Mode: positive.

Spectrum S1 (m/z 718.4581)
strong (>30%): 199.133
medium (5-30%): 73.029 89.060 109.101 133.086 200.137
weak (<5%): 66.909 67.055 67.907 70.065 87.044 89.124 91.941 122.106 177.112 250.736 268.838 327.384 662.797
Main product ions: 199.133 C11H19O3+, 133.086 C6H13O3+, 109.101 C8H13+, 89.060 C4H9O2+. Likely formula C33H64O15 ([M+NH4]+, ion C33H68NO15+). (p = 0.74). Retention 3.8 min.

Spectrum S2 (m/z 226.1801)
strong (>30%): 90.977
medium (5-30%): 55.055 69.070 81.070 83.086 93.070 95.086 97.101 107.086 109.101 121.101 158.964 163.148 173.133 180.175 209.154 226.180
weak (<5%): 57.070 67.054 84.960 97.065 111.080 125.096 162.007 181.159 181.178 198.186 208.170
Assigned ions: 209.154 C13H21O2+, 180.175 C12H22N+, 163.148 C12H19+, 95.086 C7H11+, 83.086 C6H11+, 81.070 C6H9+. Tentative composition C13H24NO2+. Much of the strong signal is not assigned to this ion. Retention 3.8 min.

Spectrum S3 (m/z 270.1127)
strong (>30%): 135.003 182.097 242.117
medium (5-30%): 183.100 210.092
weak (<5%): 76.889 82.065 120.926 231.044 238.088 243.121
Neutral losses: CO to 242.117, C2H4O2 to 210.092. Retention 3.8 min.

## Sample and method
Species: Lactobacillus plantarum
MS platform: Q Exactive
Preparation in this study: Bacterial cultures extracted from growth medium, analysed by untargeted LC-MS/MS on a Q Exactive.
Treatment: no bile acids (control)
Material: bacterial culture
Strain: G000203855 | Lactiplantibacillus plantarum ATCC BAA 793
Time: 72 h
Project: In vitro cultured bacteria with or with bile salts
Tags: Bile acids, Mono-culture
Repository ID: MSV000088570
